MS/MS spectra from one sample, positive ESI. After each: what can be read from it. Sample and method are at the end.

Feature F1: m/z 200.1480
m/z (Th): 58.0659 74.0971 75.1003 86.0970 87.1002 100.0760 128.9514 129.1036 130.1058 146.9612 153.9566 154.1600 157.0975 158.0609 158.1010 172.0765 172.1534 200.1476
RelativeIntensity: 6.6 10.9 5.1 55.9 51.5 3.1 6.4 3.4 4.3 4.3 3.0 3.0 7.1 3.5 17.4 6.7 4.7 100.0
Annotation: The ion is C10H19N2O2+. What was isolated is the M+1 isotope of that ion. It comes off at 176 s.

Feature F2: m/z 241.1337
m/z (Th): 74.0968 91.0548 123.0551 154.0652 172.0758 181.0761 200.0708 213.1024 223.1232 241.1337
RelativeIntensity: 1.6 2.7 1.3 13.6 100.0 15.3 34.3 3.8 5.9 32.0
ion: - - - [C11H8N+ (C4H9NO lost)] [C11H10NO+ (C4H7N lost)] [C12H9N2+ (C3H8O lost)] - - [C15H15N2+ (H2O lost)] [precursor]
Annotation: Tentatively 5-phenyl-N-propylpyridine-2-carboxamide, CCCNC(=O)c1ccc(-c2ccccc2)cn1 (C15H16N2O, [M+H]+). Class: Pyridines and derivatives. It comes off at 177 s.
Possible structures for C15H16N2O [M+H]+ (probability): 5-phenyl-N-propylpyridine-2-carboxamide, CCCNC(=O)c1ccc(-c2ccccc2)cn1 (0.66); not listed (0.34)

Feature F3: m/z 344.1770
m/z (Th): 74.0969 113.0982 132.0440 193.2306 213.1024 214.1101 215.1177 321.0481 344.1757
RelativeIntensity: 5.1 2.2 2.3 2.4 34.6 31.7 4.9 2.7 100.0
ion: [C4H12N+] - [C8H6NO+] - [C13H13N2O+] [C13H14N2O+•] [C13H15N2O+] - [precursor]
Annotation: Best ion formula, uncertain: C22H22N3O+. It comes off at 177 s.

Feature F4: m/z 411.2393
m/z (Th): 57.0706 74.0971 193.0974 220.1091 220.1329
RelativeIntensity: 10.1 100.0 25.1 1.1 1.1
ion: [C4H9+] [C4H12N+] [C10H13N2O2+] - -
Annotation: Best ion formula, uncertain: C23H31N4O3+. Another ion of the same compound would help confirm this. It comes off at 181 s.

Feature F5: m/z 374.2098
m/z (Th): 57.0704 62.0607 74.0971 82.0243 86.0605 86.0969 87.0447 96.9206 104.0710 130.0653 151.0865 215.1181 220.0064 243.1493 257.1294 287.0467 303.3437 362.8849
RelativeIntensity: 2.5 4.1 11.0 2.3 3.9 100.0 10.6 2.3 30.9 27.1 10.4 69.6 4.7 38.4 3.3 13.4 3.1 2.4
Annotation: Fragments with one fitting formula: 151.0865 C8H11N2O+, 130.0653 C9H8N+, 104.0710 C4H10NO2+, 86.0969 C5H12N+. Possible markers: 130.0653 (indole methylene), 86.0969 (leucine or isoleucine immonium). Formula: undetermined. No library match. It comes off at 182 s.

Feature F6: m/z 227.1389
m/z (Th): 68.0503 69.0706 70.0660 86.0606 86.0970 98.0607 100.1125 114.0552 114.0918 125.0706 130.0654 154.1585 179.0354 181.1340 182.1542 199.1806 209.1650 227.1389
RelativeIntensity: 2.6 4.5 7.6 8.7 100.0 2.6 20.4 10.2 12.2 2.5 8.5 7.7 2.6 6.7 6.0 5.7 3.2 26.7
ion: - [C5H9+] [C4H8N+] [C4H8NO+] [C5H12N+] - [C6H14N+] [C5H8NO2+] [C6H12NO+] - [C9H8N+ (C2H11NO3 lost)] - - [C10H17N2O+ (CH2O2 lost)] - - - [precursor]
Annotation: Ion C11H19N2O3+, likely [M+H]+ of C11H18N2O3; structure open. Class: Carboxylic acids and derivatives. It comes off at 183 s.
Possible structures for C11H18N2O3 [M+H]+ (probability): cyclo(L-Leu-L-4-Hyp), CC(C)CC1NC(=O)C2CC(O)CN2C1=O (0.15); CC(C)CC1NC(=O)C2C(O)CCN2C1=O (0.11); CCC(C)C1NC(=O)C2CC(O)CN2C1=O (0.06); CCC(C)C1NC(=O)C2C(O)CCN2C1=O (0.04); CC(C)CC1N=C(O)C2CCC(O)N2C1=O (0.03); not listed (0.61)

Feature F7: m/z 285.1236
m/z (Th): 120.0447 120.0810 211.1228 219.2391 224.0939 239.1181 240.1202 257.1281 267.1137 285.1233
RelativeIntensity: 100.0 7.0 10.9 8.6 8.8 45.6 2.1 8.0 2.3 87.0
ion: [C7H6NO+] [C8H10N+] [C14H15N2+ (C2H2O3 lost)] - - [C15H15N2O+ (CH2O2 lost)] - [C15H17N2O2+ (CO lost)] - [precursor]
Annotation: Ion C16H17N2O3+, likely [M+H]+ of C16H16N2O3; structure open. Class: Carboxylic acids and derivatives. It comes off at 183 s.
Possible structures for C16H16N2O3 [M+H]+ (probability): Cc1ncccc1C(=O)NC(Cc1ccccc1)C(=O)O (0.13); 2-[(4-aminobenzoyl)amino]-3-phenylpropanoic acid, Nc1ccc(C(=O)NC(Cc2ccccc2)C(=O)O)cc1 (0.11); not listed (0.76)

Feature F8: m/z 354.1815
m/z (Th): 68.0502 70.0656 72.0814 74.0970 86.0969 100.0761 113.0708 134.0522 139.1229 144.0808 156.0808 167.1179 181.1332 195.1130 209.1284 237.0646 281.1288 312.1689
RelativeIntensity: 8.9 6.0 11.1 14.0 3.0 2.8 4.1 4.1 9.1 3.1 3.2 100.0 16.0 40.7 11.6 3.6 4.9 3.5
ion: [C4H6N+] [C4H8N+] [C4H10N+] [C4H12N+] - - [C5H9N2O+] - [C8H15N2+] - - [C9H15N2O+] [C10H17N2O+] [C10H15N2O2+] [C11H17N2O2+] - [C17H17N2O2+ (C3H7NO lost)] -
Annotation: Best ion formula, uncertain: C20H24N3O3+. It comes off at 183 s.

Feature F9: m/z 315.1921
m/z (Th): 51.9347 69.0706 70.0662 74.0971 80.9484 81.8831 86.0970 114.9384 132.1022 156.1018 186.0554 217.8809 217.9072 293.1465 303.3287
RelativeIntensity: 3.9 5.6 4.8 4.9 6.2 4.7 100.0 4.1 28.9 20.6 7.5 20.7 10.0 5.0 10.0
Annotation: Fragments with one fitting formula: 156.1018 C8H14NO2+, 132.1022 C6H14NO2+, 86.0970 C5H12N+. Possible markers: 86.0970 (leucine or isoleucine immonium). Tentative formulas, best first: C15H27N2O5+ (39% of fragment height). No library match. It comes off at 185 s.

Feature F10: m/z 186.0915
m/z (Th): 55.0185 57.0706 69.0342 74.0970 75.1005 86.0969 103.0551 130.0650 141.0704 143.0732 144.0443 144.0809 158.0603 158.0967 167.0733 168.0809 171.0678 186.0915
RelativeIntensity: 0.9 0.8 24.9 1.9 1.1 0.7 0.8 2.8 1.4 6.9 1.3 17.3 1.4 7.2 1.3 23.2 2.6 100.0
ion: - - [C4H5O+] - - - - [C9H8N+ (C3H4O lost)] [C11H9+ (CH3NO lost)] [C10H9N+•] [C9H6NO+ (C3H6 lost)] [C10H10N+ (C2H2O lost)] [C10H8NO+ (C2H4 lost)] [C11H12N+ (CO lost)] - [C12H10N+ (H2O lost)] [C11H9NO+•] [precursor]
Annotation: Ion C12H12NO+, likely [M+H]+ of C12H11NO; structure open. It comes off at 187 s.
Possible structures for C12H11NO [M+H]+ (probability): N-(2-ethynylphenyl)but-2-enamide, C#Cc1ccccc1NC(=O)C=CC (0.05); 1-(1H-indol-3-yl)but-2-en-1-one, CC=CC(=O)c1c[nH]c2ccccc12 (0.05); not listed (0.90)

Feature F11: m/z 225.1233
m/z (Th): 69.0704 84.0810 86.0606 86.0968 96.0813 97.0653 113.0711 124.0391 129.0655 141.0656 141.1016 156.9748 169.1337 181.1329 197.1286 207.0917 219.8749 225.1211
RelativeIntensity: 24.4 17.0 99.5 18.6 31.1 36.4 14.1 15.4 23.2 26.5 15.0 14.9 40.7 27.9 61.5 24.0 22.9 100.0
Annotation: Neutral losses: CO to 197.1286, CO2 to 181.1329, C5H7NO3 to 96.0813. Fragments with one fitting formula: 169.1337 C9H17N2O+, 141.0656 C6H9N2O2+, 124.0391 C6H6NO2+, 113.0711 C5H9N2O+, 97.0653 C6H9O+, 96.0813 C6H10N+, 86.0968 C5H12N+, 86.0606 C4H8NO+, 84.0810 C5H10N+, 69.0704 C5H9+. Possible markers: 86.0968 (leucine or isoleucine immonium), 84.0810 (lysine or pipecolate immonium). Tentative formulas, best first: C11H17N2O3+ (66% of fragment height). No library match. It comes off at 188 s.

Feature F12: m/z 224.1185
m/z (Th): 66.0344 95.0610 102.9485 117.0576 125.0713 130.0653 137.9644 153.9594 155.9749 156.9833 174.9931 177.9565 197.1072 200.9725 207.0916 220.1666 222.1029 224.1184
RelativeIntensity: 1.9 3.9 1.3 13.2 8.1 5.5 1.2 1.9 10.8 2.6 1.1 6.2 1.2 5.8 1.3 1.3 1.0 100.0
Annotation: The ion is C14H14N3+. It comes off at 190 s.

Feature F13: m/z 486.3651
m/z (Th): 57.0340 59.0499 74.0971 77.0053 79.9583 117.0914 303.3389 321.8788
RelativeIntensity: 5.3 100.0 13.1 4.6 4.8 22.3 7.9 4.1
ion: [C3H5O+] [C3H7O+] - - - [C6H13O2+] - -
Annotation: Best ion formula, uncertain: C23H52NO9+. It comes off at 190 s.
Possible structures for C23H48O9 [M+NH4]+ (probability): CC(CO)OCC(C)OCC(C)OCC(C)OCC(C)OCC(C)OCC(C)OCCO (in silico) (0.11); CC(O)COC(C)COC(C)COC(C)COC(C)COC(C)COC(C)COCCO (in silico) (0.03); not listed (0.86)

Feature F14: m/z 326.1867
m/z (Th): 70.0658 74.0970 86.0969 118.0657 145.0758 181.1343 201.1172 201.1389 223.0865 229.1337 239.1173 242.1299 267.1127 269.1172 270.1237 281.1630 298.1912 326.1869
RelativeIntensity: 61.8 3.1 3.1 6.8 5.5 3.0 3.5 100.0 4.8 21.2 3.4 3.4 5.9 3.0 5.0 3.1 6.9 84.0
ion: [C4H8N+] - - [C8H8N+] [C9H9N2+] - - [C13H17N2+] [C14H11N2O+] [C14H17N2O+ (C5H7NO lost)] - - [C16H15N2O2+ (C3H9N lost)] - [C15H16N3O2+ (C4H8 lost)] - [C18H24N3O+ (CO lost)] [precursor]
Annotation: Ion C19H24N3O2+, likely [M+H]+ of C19H23N3O2; structure open. Class: Carboxylic acids and derivatives. It comes off at 192 s.
Possible structures for C19H23N3O2 [M+H]+ (probability): CC(C)CC1(c2c[nH]c3ccccc23)NC(=O)C2CCCN2C1=O (0.13); not listed (0.87)

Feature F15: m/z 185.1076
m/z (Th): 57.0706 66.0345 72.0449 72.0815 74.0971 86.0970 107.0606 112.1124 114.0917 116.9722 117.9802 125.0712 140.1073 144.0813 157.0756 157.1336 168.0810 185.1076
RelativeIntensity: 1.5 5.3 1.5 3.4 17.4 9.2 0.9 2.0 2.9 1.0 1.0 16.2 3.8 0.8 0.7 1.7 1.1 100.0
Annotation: Ion C12H13N2+, likely [M+H]+ of C12H12N2; structure open. It comes off at 192 s.

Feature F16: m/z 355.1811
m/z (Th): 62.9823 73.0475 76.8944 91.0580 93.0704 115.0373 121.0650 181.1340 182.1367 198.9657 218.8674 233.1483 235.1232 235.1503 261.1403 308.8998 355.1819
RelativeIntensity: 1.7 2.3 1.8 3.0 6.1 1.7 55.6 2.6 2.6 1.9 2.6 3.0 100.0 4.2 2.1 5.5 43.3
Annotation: Fragments with one fitting formula: 121.0650 C8H9O+, 93.0704 C7H9+. Tentative formulas, best first: C24H23N2O+ (53% of fragment height). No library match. It comes off at 193 s.

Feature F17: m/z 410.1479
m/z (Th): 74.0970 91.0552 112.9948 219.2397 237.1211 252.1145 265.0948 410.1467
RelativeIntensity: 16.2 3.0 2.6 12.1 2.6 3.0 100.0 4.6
ion: [C4H12N+] - - - - - [C14H14N2NaO2+] [precursor]
Annotation: Best ion formula, uncertain: C23H21N3NaO3+. Another ion of the same compound would help confirm this. It comes off at 194 s.

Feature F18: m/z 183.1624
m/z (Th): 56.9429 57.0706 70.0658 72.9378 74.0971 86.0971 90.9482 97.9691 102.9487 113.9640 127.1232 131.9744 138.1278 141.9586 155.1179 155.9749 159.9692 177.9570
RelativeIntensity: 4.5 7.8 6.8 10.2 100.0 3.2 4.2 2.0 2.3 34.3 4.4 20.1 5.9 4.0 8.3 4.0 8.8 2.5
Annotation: Fragments with one fitting formula: 138.1278 C9H16N+. Formula: undetermined. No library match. It comes off at 195 s.

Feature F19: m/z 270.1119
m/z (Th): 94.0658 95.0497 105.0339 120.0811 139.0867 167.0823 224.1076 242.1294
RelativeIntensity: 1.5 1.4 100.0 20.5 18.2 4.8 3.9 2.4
ion: - - [C7H5O+ benzoyl] [C8H10N+ phenylalanine immonium] - - - -
Annotation: [M+H]+ of C16H15NO3, probably N-Benzoyl-l-phenylalanine, O=C(NC(Cc1ccccc1)C(=O)O)c1ccccc1. Class: Carboxylic acids and derivatives. It comes off at 195 s.
Possible structures for C16H15NO3 [M+H]+ (probability): N-Benzoyl-l-phenylalanine, O=C(NC(Cc1ccccc1)C(=O)O)c1ccccc1 (0.87); not listed (0.13)

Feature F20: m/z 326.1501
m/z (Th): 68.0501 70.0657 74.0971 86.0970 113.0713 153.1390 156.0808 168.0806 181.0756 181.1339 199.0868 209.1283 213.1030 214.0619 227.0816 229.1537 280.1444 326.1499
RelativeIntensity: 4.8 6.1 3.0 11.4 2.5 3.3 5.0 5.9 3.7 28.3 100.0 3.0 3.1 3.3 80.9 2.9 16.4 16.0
ion: [C4H6N+] [C4H8N+] - [C5H12N+] - - [C11H10N+] [C12H10N+] - - [C12H11N2O+] - - - [C13H11N2O2+ (C5H9NO lost)] - [C17H18N3O+ (CH2O2 lost)] [precursor]
Annotation: [M+H]+ of C18H19N3O3, probably Cc1nc(C(=O)NC(C(=O)O)C(C)C)cc2c1[nH]c1ccccc12. It comes off at 199 s.
Possible structures for C18H19N3O3 [M+H]+ (probability): Cc1nc(C(=O)NC(C(=O)O)C(C)C)cc2c1[nH]c1ccccc12 (0.74); not listed (0.26)

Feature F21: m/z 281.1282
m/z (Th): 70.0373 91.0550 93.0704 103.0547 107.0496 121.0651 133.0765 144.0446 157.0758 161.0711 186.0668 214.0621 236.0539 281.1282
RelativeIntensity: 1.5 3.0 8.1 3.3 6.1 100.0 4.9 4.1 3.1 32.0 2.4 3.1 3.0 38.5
ion: - - [C7H9+] - [C7H7O+] [C8H9O+] [C8H9N2+] [C9H6NO+] - [C9H9N2O+] - - - [precursor]
Annotation: Ion C17H17N2O2+, likely [M+H]+ of C17H16N2O2; structure open. It comes off at 199 s.
Possible structures for C17H16N2O2 [M+H]+ (probability): O=C1Nc2ccccc2C1C=NCCc1ccc(O)cc1 (0.06); N-[2-(4-hydroxyphenyl)ethyl]-1H-indole-2-carboxamide, O=C(NCCc1ccc(O)cc1)c1cc2ccccc2[nH]1 (0.04); not listed (0.90)

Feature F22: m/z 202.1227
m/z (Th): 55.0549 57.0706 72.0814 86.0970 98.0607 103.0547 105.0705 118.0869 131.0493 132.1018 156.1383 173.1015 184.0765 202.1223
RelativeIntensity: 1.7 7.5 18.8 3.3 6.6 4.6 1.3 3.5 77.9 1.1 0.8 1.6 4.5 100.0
ion: - [C4H9+] [C4H10N+ (*N1CCCC1)] [C5H12N+] [C5H8NO+ (*C(=O)N1CCCC1)] [C8H7+ (*C=Cc1ccccc1)] - - [C9H7O+ (*C(=O)C=Cc1ccccc1)] - - - - [precursor]
Annotation: [M+H]+ of C13H15NO, probably 1-Cinnamoylpyrrolidine, O=C(C=Cc1ccccc1)N1CCCC1. It comes off at 200 s.
Possible structures for C13H15NO [M+H]+ (probability): 1-Cinnamoylpyrrolidine, O=C(C=Cc1ccccc1)N1CCCC1 (0.80); not listed (0.20)

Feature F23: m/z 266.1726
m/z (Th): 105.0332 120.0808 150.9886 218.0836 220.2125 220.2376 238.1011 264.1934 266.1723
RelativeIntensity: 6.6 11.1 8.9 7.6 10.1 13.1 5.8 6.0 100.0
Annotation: The ion is C13H25NNaO3+. Another ion of the same compound would help confirm this. It comes off at 202 s.

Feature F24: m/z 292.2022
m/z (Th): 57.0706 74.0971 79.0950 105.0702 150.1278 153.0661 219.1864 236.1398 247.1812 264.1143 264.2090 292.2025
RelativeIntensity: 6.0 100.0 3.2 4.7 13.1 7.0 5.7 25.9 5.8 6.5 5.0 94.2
ion: [C4H9+] [C4H12N+] - [C8H9+] [C10H16N+] [C7H9N2O2+] [C14H23N2+ (C2H3NO2 lost)] [C12H18N3O2+ (C4H8 lost)] [C15H23N2O+ (CH3NO lost)] - - [precursor]
Annotation: Best ion formula, uncertain: C16H26N3O2+. It comes off at 202 s.

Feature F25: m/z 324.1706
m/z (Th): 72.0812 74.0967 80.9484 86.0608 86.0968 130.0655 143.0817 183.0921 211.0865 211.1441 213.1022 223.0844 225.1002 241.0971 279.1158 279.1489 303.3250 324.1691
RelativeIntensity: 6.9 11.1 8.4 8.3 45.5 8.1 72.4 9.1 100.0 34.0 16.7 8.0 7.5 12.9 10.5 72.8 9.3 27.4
ion: [C4H10N+] [C4H12N+] - [C4H8NO+] [C5H12N+] [C9H8N+] [C6H11N2O2+] [C12H11N2+] [C13H11N2O+] - [C13H13N2O+] - - [C14H13N2O2+ (C5H9N lost)] - [C18H19N2O+ (CH3NO lost)] - [precursor]
Annotation: Best ion formula, uncertain: C19H22N3O2+. It comes off at 203 s.

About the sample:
Organism: Bacillus subtilis
Study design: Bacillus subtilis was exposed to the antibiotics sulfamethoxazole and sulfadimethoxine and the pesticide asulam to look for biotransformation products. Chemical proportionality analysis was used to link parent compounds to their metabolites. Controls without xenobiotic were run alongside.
Treatment: sulfamethoxazole
Dataset: ChemProp2-Xenobiotic Metabolism
Keywords: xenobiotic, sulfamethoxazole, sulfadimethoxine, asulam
